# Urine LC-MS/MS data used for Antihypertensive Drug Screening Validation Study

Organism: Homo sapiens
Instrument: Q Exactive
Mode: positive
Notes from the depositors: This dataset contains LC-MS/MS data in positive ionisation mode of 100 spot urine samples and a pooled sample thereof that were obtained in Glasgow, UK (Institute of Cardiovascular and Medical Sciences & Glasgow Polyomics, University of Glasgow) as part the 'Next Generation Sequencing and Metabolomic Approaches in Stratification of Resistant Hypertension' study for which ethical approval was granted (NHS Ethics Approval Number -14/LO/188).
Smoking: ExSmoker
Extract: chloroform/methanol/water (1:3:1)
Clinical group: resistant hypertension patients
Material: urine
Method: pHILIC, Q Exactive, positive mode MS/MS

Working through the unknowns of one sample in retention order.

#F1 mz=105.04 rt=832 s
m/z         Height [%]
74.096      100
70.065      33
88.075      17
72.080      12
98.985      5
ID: No formula scored well. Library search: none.

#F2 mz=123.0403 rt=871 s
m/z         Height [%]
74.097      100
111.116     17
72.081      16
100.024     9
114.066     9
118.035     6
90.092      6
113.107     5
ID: No formula scored well. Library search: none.

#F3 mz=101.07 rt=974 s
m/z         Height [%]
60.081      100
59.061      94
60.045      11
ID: Small ions: 60.045 C2H6NO+, 59.061 C2H7N2+. No formula scored well. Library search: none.

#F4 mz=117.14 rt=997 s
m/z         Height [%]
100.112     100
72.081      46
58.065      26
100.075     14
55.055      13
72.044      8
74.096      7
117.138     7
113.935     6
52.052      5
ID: Small ions: 100.112 C6H14N+, 74.096 C4H12N+, 72.081 C4H10N+, 58.065 C3H8N+. No formula scored well. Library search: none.

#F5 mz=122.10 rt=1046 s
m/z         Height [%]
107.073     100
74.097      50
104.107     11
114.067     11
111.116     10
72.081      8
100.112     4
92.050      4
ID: Small ions: 74.097 C4H12N+. No formula scored well. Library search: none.

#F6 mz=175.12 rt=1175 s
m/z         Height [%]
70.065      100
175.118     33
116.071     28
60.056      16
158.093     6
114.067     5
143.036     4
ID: Small ions: 158.093 C6H12N3O2+, 116.071 C5H10NO2+, 70.065 C4H8N+. Often a marker: 70.065 (proline immonium); isomers are possible. No formula scored well. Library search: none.

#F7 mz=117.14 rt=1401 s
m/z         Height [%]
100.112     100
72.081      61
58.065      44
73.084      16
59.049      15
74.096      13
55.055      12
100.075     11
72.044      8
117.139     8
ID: Small ions: 100.112 C6H14N+, 74.096 C4H12N+, 72.081 C4H10N+, 58.065 C3H8N+. No formula scored well. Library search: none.

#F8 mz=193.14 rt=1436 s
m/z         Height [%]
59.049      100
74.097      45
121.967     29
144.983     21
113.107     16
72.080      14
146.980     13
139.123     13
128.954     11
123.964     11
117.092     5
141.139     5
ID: Small ions: 113.107 C6H13N2+. No formula scored well. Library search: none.
